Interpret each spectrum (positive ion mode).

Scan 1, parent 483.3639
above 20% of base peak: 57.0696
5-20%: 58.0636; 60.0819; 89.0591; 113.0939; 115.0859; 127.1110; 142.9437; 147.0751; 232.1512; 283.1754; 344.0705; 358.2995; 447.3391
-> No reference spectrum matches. No formula scored well. Eluted at 1047 s.

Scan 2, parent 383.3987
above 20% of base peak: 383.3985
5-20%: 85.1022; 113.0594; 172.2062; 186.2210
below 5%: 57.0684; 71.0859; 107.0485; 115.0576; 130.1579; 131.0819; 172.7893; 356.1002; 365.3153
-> Best ion formula, uncertain: C24H51N2O+. (p = 0.83). Eluted at 1048 s.
Peak assignments: 383.3985 precursor | 186.2210 C12H28N+ | 172.2062 C11H26N+ | 130.1579 C8H20N+ | 85.1022 C6H13+ | 71.0859 C5H11+

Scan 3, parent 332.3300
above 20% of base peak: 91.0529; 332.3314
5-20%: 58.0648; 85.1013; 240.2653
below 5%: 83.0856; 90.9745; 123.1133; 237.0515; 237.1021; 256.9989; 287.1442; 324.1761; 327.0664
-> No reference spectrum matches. No formula scored well. Eluted at 1048 s.

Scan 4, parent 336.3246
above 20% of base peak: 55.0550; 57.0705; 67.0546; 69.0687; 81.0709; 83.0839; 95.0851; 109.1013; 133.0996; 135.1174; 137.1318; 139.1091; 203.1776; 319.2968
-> Composition C22H42NO+; not identified further. (p = 0.97). Eluted at 1049 s.
Peak assignments: 319.2968 C22H39O+ | 137.1318 C10H17+ | 135.1174 C10H15+ | 133.0996 C10H13+ | 109.1013 C8H13+ | 95.0851 C7H11+ | 81.0709 C6H9+ | 69.0687 C5H9+ | 67.0546 C5H7+ | 57.0705 C4H9+ | 55.0550 C4H7+

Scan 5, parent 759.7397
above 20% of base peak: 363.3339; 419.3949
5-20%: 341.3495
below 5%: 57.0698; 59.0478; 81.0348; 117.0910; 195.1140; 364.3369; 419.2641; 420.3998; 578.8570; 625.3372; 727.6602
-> Likely formula C23H48N2O ([2M+Na]+, ion C46H96N4NaO2+). Likely class: Organic carbonic acids and derivatives. This ion alone may not settle the call. (p = 0.81). Eluted at 1051 s.
Peak assignments: 419.3949 C25H52N2NaO+ | 341.3495 C21H45N2O+

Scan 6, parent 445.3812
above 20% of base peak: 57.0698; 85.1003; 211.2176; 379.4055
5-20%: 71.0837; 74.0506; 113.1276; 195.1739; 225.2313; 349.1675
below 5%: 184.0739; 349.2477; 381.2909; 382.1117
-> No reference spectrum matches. No formula scored well. Eluted at 1053 s.

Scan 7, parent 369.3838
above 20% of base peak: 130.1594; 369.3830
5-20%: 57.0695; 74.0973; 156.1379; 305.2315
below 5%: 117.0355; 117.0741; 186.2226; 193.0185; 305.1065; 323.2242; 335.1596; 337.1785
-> Likely formula C23H48N2O ([M+H]+, ion C23H49N2O+). Likely class: Organic carbonic acids and derivatives. (p = 0.88). Eluted at 1054 s.
Peak assignments: 369.3830 precursor | 156.1379 C9H18NO+ | 130.1594 C8H20N+ | 74.0973 C4H12N+ | 57.0695 C4H9+
Ranked candidates for C23H48N2O [M+H]+: CCCCCCCCCCCCCCNC(=O)N(CCCC)CCCC (in silico) (0.14) | not listed (0.86)

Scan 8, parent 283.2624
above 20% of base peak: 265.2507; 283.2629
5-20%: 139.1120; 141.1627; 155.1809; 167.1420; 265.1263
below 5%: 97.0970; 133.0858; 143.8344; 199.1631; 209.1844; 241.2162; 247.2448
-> Likely formula C18H34O2 ([M+H]+, ion C18H35O2+). (p = 0.96). Eluted at 1057 s.
Peak assignments: 283.2629 precursor | 265.2507 C18H33O+ | 241.2162 C15H29O2+ | 167.1420 C11H19O+ | 141.1627 C10H21+ | 139.1120 C9H15O+

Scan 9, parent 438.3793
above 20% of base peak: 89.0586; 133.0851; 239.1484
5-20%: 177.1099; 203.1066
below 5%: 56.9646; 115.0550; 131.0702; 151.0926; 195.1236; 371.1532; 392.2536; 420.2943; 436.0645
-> Likely formula C23H48O6 ([M+NH4]+, ion C23H52NO6+). Likely class: Organooxygen compounds. (p = 0.88). Eluted at 1058 s.
Peak assignments: 239.1484 C10H23O6+ | 195.1236 C8H19O5+
Ranked candidates for C23H48O6 [M+NH4]+: 2-[2-[2-[2-(2-tridecoxyethoxy)ethoxy]ethoxy]ethoxy]ethanol, CCCCCCCCCCCCCOCCOCCOCCOCCOCCO (0.13) | CCCCCCCCCCCC(C)OCCOCCOCCOCCOCCO (in silico) (0.08) | CCCCCCCC(CCCCC)OCCOCCOCCOCCOCCO (0.03) | not listed (0.76)

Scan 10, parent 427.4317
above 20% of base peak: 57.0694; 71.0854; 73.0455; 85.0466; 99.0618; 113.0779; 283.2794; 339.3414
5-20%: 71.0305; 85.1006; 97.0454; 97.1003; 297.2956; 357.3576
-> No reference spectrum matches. No formula scored well. Eluted at 1060 s.

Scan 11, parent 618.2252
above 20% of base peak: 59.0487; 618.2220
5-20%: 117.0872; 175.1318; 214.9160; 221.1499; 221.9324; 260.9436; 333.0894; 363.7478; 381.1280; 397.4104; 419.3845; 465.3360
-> Best ion formula, uncertain: C33H36N3O7S+. (p = 0.57). Eluted at 1063 s.
Peak assignments: 618.2220 precursor | 221.1499 C9H21N2O4+ | 175.1318 C9H19O3+ | 59.0487 C3H7O+

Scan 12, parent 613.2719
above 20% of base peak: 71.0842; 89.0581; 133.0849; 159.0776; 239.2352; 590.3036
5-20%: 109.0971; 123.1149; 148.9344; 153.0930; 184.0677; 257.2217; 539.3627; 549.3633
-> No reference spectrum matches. No formula scored well. Eluted at 1064 s.

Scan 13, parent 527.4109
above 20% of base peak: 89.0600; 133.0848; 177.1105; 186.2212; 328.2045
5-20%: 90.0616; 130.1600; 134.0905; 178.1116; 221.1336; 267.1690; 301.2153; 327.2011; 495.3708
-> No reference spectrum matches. No formula scored well. Eluted at 1065 s.

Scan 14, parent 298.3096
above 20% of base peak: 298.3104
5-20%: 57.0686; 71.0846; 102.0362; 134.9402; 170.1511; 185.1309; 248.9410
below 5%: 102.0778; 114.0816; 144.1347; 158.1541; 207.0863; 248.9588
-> Likely formula C19H39NO ([M+H]+, ion C19H40NO+). Eluted at 1066 s.

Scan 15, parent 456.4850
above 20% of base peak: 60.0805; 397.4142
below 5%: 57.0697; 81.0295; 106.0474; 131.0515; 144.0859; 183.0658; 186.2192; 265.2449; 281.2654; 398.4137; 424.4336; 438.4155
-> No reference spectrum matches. No formula scored well. Losses from the precursor: C3H9N to 397.4142. Eluted at 1066 s.

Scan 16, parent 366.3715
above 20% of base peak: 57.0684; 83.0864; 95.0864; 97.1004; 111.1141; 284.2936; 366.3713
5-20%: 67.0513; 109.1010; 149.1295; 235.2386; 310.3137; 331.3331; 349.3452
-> Tentatively the lipid FA 24:1 amide (C24H47NO, [M+H]+). (p = 0.53). Eluted at 1069 s.
Peak assignments: 366.3713 precursor | 349.3452 C24H45O+ | 331.3331 C24H43+ | 284.2936 C18H38NO+ | 109.1010 C8H13+ | 97.1004 C7H13+ | 95.0864 C7H11+ | 83.0864 C6H11+

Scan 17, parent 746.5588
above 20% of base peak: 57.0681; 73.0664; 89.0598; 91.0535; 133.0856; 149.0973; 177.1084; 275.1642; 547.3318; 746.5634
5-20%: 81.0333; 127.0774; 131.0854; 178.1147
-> Likely formula C37H76O13 ([M+NH4]+, ion C37H80NO13+). (p = 0.75). Eluted at 1070 s.
Peak assignments: 746.5634 precursor | 547.3318 C24H51O13+ | 275.1642 C17H23O3+ | 133.0856 C6H13O3+ | 131.0854 C10H11+ | 91.0535 C7H7+ | 89.0598 C4H9O2+ | 81.0333 C5H5O+
Ranked candidates for C37H76O13 [M+NH4]+: CCCCCCCCCCCCCOCCOCCOCCOCCOCCOCCOCCOCCOCCOCCOCCOCCO (0.21) | CC(C)CCCCCCCCCCOCCOCCOCCOCCOCCOCCOCCOCCOCCOCCOCCOCCO (0.04) | not listed (0.75)

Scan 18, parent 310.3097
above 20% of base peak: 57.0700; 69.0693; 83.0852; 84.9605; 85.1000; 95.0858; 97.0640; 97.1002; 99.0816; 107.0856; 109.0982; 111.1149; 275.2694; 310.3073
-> Probably FA 20:1 amide, C20H39NO, as [M+H]+. Eluted at 1070 s.

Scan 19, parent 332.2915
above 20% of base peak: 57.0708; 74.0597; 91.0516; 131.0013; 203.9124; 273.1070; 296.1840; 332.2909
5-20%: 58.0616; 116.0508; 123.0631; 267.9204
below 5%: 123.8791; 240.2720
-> Composition C20H39NNaO+; not identified further. This ion alone may not settle the call. Eluted at 1071 s.

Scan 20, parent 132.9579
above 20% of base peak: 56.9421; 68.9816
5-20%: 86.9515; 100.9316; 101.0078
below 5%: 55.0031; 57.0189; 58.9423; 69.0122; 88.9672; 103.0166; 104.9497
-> Reads as inorganic or metal-containing ion. (p = 0.80). Eluted at 1073 s.

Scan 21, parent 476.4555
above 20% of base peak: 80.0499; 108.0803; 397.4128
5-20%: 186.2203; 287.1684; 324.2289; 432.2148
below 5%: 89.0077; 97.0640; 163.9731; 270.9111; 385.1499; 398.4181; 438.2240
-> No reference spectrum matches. Ranked ion formulas (unconfirmed): C30H58N3O+ 0.14. Eluted at 1075 s.

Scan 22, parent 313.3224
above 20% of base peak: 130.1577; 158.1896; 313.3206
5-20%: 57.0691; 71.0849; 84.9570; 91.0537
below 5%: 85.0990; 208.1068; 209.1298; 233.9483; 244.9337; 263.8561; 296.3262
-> Best ion formula, uncertain: C19H41N2O+. A better scan would help confirm this. (p = 0.74). Eluted at 1075 s.
Peak assignments: 313.3206 precursor | 158.1896 C10H24N+ | 130.1577 C8H20N+ | 91.0537 C7H7+ | 71.0849 C5H11+ | 57.0691 C4H9+
Ranked candidates for C19H40N2O [M+H]+: 1,1-dibutyl-3-decylurea, CCCCCCCCCCNC(=O)N(CCCC)CCCC (0.18) | not listed (0.82)

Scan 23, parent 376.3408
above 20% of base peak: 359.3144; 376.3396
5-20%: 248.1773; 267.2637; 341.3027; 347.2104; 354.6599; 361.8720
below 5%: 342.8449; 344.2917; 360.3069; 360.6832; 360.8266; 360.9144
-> Best ion formula, uncertain: C21H46NO4+. (p = 0.65). Eluted at 1077 s.
Peak assignments: 376.3396 precursor | 359.3144 C21H43O4+ | 341.3027 C21H41O3+

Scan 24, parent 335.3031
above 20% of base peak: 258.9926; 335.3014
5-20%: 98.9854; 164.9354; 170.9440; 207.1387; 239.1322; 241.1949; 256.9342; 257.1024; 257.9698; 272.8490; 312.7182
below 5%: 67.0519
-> Composition C19H40N2NaO+; not identified further. This ion alone may not settle the call. Much of the strong signal is not assigned to this ion. Eluted at 1078 s.

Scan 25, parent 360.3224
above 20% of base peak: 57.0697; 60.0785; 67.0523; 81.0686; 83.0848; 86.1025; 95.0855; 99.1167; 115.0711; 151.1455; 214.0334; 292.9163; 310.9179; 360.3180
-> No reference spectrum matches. No formula scored well. Eluted at 1078 s.

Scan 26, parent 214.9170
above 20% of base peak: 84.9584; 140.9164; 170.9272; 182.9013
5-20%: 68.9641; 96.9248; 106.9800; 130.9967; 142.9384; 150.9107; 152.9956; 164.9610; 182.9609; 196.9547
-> Reads as inorganic or metal-containing ion. (p = 0.80). Eluted at 1079 s.

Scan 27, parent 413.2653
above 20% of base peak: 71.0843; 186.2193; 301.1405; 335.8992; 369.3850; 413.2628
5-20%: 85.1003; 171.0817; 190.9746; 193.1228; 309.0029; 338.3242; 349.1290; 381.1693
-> Best ion formula, uncertain: C24H38NaO4+. Eluted at 1080 s.

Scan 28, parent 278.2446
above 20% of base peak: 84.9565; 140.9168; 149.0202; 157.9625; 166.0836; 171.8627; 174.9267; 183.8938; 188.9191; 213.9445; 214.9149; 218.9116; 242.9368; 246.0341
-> Composition C16H33NNaO+; not identified further. This ion alone may not settle the call. Much of the strong signal is not assigned to this ion. Eluted at 1081 s.

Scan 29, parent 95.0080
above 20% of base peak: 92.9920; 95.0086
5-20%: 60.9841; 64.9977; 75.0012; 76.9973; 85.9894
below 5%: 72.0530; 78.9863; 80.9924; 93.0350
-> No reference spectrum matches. No formula scored well. Losses from the precursor: H2O to 76.9973, HF to 75.0012, CH2O to 64.9977. Eluted at 1083 s.

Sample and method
Sample origin: Mus musculus
MS platform: 6545 Q-TOF LC/MS
Sample: latitude and longitude as deposited: 40.00 N, 83.02 W; treatment: ARDS, engineered EVs (IL10); material: bronchoalveolar lavage fluid; extract: chloroform-methanol-water (1:3:1); health: ARDS
Data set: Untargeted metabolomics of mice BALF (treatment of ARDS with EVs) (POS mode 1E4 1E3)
Keywords: BALF, Mouse, ARDS, lung inflammation, Extracellular vesicles
